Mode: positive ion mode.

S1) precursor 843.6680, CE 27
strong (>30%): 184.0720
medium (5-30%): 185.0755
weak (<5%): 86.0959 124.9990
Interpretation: Lipid PC 40:2 (C48H92NO8P, [M+H]+); chains and positions are not fixed. The selected precursor is its M+1 isotope peak. tR 13.9 min.

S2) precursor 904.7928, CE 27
strong (>30%): 95.0850 [C7H11+] 575.4995 [C37H67O4+] 589.5143 [C38H69O4+] 590.5184 591.5272 [C38H71O4+] 603.5326 [C39H71O4+] 605.5093 [C38H69O5+] 607.5236 [C38H71O5+] 617.5080 [C39H69O5+] 631.5301 [C40H71O5+]
medium (5-30%): 81.0695 [C6H9+] 97.1007 [C7H13+] 109.1005 [C8H13+] 135.1160 [C10H15+] 279.2300 [C18H31O2+] 577.5148 [C37H69O4+] 606.5114 619.5225 [C39H71O5+]
Interpretation: Likely formula C56H102O7 ([M+NH4]+, ion C56H106NO7+). A better scan would help confirm this. tR 13.9 min.

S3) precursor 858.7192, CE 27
strong (>30%): 575.4993
medium (5-30%): 81.0692 [C6H9+] 95.0850 [C7H11+] 313.2713 [C19H37O3+] 337.2711 573.4826
weak (<5%): 109.1003 [C8H13+] 121.1002 [C9H13+] 123.1158 184.0721 189.1620 263.2346 279.2297 319.2594 599.4987 601.5140 602.5151 858.7141 [precursor]
Interpretation: Ion formula probably C51H97NNaO7+. Another ion of the same compound would help confirm this. tR 13.9 min.

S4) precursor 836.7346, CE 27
strong (>30%): 95.0850 [C7H11+] 523.4683 [C33H63O4+] 549.4833 [C35H65O4+] 563.4628 [C35H63O5+] 577.5150 [C37H69O4+] 591.4943 [C37H67O5+]
medium (5-30%): 81.0695 [C6H9+] 83.0851 [C6H11+] 109.1006 [C8H13+] 121.1004 [C9H13+] 123.1162 [C9H15+] 135.1158 [C10H15+] 261.2190 [C18H29O+] 279.2295 [C18H31O2+] 313.2712 [C19H37O3+] 537.4459 [C33H61O5+] 551.4990 [C35H67O4+] 653.5419
Interpretation: Ion formula probably C51H98NO7+. tR 13.9 min.

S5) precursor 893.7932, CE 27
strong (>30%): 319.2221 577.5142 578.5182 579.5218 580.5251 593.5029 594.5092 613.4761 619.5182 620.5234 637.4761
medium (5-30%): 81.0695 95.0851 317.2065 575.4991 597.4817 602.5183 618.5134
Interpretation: Ion formula probably C55H106NO7+. The selected precursor is its M+1 isotope peak. The spectrum may be mixed. tR 13.9 min.

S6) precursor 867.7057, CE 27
strong (>30%): 867.6986 [precursor]
medium (5-30%): 551.4937 [C33H68NaO4+] 552.5000 576.5032 578.5187 592.4974 593.5008 594.5045 611.4598 [C37H64NaO5+]
weak (<5%): 95.0851 [C7H11+] 293.2060 [C16H30NaO3+] 319.2220 550.4867 553.5064 567.4857 575.4974 579.5226 580.5250
Interpretation: Ion formula probably C53H96NaO7+. The spectrum may be mixed. tR 13.9 min.

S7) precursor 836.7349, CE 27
strong (>30%): 523.4684 [C33H63O4+] 563.4630 [C35H63O5+] 577.5153 [C37H69O4+] 591.4942 [C37H67O5+]
medium (5-30%): 81.0695 [C6H9+] 83.0851 [C6H11+] 95.0850 [C7H11+] 97.1006 [C7H13+] 109.1006 [C8H13+] 123.1160 [C9H15+] 135.1160 [C10H15+] 239.2352 [C16H31O+] 243.2090 [C18H27+] 261.2194 [C18H29O+] 279.2299 [C18H31O2+] 521.4534 [C33H61O4+] 549.4836 [C35H65O4+] 551.4994 [C35H67O4+]
Interpretation: Ion formula probably C51H98NO7+. tR 13.8 min.

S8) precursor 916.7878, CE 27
strong (>30%): 601.5146 [C39H69O4+] 603.5275 [C39H71O4+] 617.5092 [C39H69O5+] 619.5233 [C39H71O5+]
medium (5-30%): 81.0695 [C6H9+] 95.0851 [C7H11+] 109.1006 [C8H13+] 121.1005 [C9H13+] 123.1162 [C9H15+] 135.1161 [C10H15+] 147.1160 [C11H15+] 261.2196 [C18H29O+] 263.2357 [C18H31O+] 265.2512 [C18H33O+] 279.2301 [C18H31O2+] 602.5190 616.4982 618.5139
Interpretation: Ion formula probably C57H106NO7+. tR 13.8 min.

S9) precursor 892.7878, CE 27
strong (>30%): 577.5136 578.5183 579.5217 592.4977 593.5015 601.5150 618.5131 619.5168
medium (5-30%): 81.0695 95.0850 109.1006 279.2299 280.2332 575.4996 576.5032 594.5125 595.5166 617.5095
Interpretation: Ion formula probably C55H104NO7+. The selected precursor is its M+2 isotope peak. tR 13.9 min.

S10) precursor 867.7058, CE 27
strong (>30%): 867.6986 [precursor]
medium (5-30%): 319.2218 576.5029 611.4601 [C37H64NaO5+]
weak (<5%): 95.0850 [C7H11+] 291.1907 [C16H28NaO3+] 293.2063 [C16H30NaO3+] 317.2062 551.4989 552.5027 575.5000 585.4451 592.4974 593.4995 594.5024 597.4819 613.4752 639.4907 [C39H68NaO5+]
Interpretation: Ion formula probably C53H96NaO7+. tR 13.8 min.

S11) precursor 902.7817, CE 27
strong (>30%): 95.0850 [C7H11+] 587.4996 [C38H67O4+] 589.5152 [C38H69O4+] 603.4926 [C38H67O5+] 605.5096 [C38H69O5+] 615.4940 [C39H67O5+] 617.5096 [C39H69O5+]
medium (5-30%): 81.0695 [C6H9+] 109.1005 [C8H13+] 121.1004 [C9H13+] 123.1160 [C9H15+] 135.1160 [C10H15+] 147.1159 [C11H15+] 179.1418 [C12H19O+] 261.2195 [C18H29O+] 263.2353 [C18H31O+] 279.2298 [C18H31O2+] 601.5154 [C39H69O4+]
Interpretation: Ion formula probably C56H104NO7+. tR 13.9 min.

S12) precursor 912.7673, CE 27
strong (>30%): 599.4993 615.4943
medium (5-30%): 81.0695 [C6H9+] 95.0850 [C7H11+] 107.0849 [C8H11+] 109.1006 [C8H13+] 121.1005 [C9H13+] 123.1161 [C9H15+] 135.1160 [C10H15+] 147.1159 [C11H15+] 149.1315 [C11H17+] 261.2194 263.2350 277.2143 279.2299 337.2713 601.5151 613.4788 [C37H66NaO5+]
Interpretation: Ion formula probably C55H103NNaO7+. Another ion of the same compound would help confirm this. tR 13.8 min.

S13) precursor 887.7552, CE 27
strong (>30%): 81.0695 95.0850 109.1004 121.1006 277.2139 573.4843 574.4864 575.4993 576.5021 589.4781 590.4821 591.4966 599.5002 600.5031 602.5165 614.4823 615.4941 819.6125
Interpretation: Composition C55H100NO7+; not identified further. The selected precursor is its M+1 isotope peak. tR 13.9 min.

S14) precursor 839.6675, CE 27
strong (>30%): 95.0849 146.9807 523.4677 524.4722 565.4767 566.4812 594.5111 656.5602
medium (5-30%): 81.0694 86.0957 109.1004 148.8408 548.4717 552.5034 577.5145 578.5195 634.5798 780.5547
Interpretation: Small ions: 86.0957 C5H12N+. tR 13.9 min.

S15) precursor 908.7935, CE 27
strong (>30%): 95.0851 [C7H11+] 277.2142 [C18H29O2+] 313.2715 [C19H37O3+] 577.5151 [C37H69O4+] 579.5301 [C37H71O4+] 601.5157 609.5035 [C37H69O6+] 635.5201 [C39H71O6+]
medium (5-30%): 81.0694 [C6H9+] 83.0849 [C6H11+] 97.1006 [C7H13+] 109.1005 [C8H13+] 339.2872 [C21H39O3+] 575.4983 [C37H67O4+] 591.4945 [C37H67O5+] 607.4899 [C37H67O6+] 617.5103 873.7460 [C55H101O7+ loss of H2O + NH3]
Interpretation: Ion formula probably C55H106NO8+. tR 13.8 min.

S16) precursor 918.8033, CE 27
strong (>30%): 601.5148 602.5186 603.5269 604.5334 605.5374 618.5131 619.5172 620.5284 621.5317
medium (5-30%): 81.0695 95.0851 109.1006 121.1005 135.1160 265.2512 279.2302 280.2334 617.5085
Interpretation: Ion formula probably C57H106NO7+. The selected precursor is its M+2 isotope peak. tR 13.9 min.

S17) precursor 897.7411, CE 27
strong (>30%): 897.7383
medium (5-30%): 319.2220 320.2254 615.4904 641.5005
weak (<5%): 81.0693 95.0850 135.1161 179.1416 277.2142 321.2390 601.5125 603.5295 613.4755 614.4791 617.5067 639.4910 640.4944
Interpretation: Ion formula probably C55H100NaO7+. The selected precursor is its M+2 isotope peak. tR 13.9 min.

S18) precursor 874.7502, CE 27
strong (>30%): 80.0491 95.0850 [C7H11+] 561.4836 [C36H65O4+] 577.4709 615.4938 [C39H67O5+] 617.5090 [C39H69O5+]
medium (5-30%): 81.0694 [C6H9+] 109.1005 [C8H13+] 121.1005 [C9H13+] 123.1159 [C9H15+] 135.1160 [C10H15+] 261.2194 [C18H29O+] 279.2302 [C18H31O2+] 339.2871 [C21H39O3+] 575.4529 575.5081 577.5161 [C37H69O4+] 601.5186 [C39H69O4+]
Interpretation: Ion formula probably C54H100NO7+. Class: Glycerolipids. tR 13.9 min.

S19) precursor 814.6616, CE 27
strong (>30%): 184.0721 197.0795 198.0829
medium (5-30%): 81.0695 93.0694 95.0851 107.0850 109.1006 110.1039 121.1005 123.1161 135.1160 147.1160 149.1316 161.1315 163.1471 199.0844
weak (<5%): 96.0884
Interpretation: Small ions: 109.1006 C8H13+, 107.0850 C8H11+, 95.0851 C7H11+, 93.0694 C7H9+, 81.0695 C6H9+. tR 14.0 min.

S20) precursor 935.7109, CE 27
strong (>30%): 935.7004 [precursor]
medium (5-30%): 95.0846 [C7H11+] 109.1001 [C8H13+] 277.2136 [C18H29O2+] 339.2857 [C21H39O3+] 340.2898 341.3007 [C21H41O3+] 342.3049 603.5312 [C39H71O4+] 604.5362 605.5448 606.5491 618.5089 634.5101 635.5173 636.5242 867.6992 900.7619
Interpretation: Ion formula probably C57H100KO7+. tR 13.8 min.

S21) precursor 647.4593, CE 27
strong (>30%): 647.4541
medium (5-30%): 441.2882
weak (<5%): 84.0255 147.1156 189.1624 197.0792 280.6914 291.1111 347.1743 385.2266 403.2372 406.1920 406.2280 406.2943 591.3925
Interpretation: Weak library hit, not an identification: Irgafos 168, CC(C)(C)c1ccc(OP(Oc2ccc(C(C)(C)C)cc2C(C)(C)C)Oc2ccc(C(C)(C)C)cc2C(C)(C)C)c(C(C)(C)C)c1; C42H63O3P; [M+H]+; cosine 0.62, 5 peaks. Losses from the precursor: C4H8 to 591.3925. tR 13.9 min.

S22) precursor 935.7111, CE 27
strong (>30%): 867.6965 935.7090 [precursor]
medium (5-30%): 81.0694 [C6H9+] 83.0849 [C6H11+] 95.0850 [C7H11+] 311.2935 [C20H39O2+] 335.2538 [C21H35O3+] 340.2912 373.1173 391.1338 601.5212 [C39H69O4+] 603.5298 [C39H71O4+] 606.5491 634.5054 635.5198 [C39H71O6+] 636.5232 728.0493 900.7695
Interpretation: Composition C57H100KO7+; not identified further. Another ion of the same compound would help confirm this. tR 13.9 min.

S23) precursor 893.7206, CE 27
strong (>30%): 893.7144 [precursor]
medium (5-30%): 319.2221 577.5143 578.5183 579.5220 580.5251 594.5089 613.4762 619.5181 [C37H72NaO5+] 620.5240 637.4762 [C39H66NaO5+]
weak (<5%): 95.0850 [C7H11+] 575.4996 576.5029 593.5029 [C35H70NaO5+] 597.4814 602.5187 618.5135
Interpretation: Ion formula probably C55H98NaO7+. tR 13.9 min.

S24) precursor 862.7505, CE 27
strong (>30%): 95.0851 [C7H11+] 549.4842 [C35H65O4+] 563.4635 [C35H63O5+] 575.4999 [C37H67O4+] 577.5154 [C37H69O4+] 589.4789 [C37H65O5+] 617.5100 [C39H69O5+]
medium (5-30%): 81.0695 [C6H9+] 109.1006 [C8H13+] 121.1005 [C9H13+] 135.1161 [C10H15+] 261.2195 [C18H29O+] 277.2144 [C18H29O2+] 279.2299 [C18H31O2+] 547.4686 [C35H63O4+] 551.5000 [C35H67O4+] 565.4791 [C35H65O5+] 591.4948 [C37H67O5+]
Interpretation: Ion formula probably C53H100NO7+. tR 13.8 min.

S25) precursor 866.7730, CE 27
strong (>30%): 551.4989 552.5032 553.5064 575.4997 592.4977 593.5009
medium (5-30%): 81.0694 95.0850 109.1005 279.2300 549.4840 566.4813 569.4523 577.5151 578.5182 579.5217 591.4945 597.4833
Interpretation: Ion formula probably C53H102NO7+. The selected precursor is its M+2 isotope peak. tR 13.8 min.

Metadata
Sample origin: Helicoverpa armigera
MS platform: Thermo Fusion Tribrid Orbitrap
Study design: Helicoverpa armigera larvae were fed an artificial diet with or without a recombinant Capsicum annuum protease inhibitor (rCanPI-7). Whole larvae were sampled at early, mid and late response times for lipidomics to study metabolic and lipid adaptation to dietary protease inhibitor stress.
Medium: artificial diet
Method: positive mode
Material: whole larvae
Treatment: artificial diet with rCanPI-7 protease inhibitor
Time: late response (48 h)
Study: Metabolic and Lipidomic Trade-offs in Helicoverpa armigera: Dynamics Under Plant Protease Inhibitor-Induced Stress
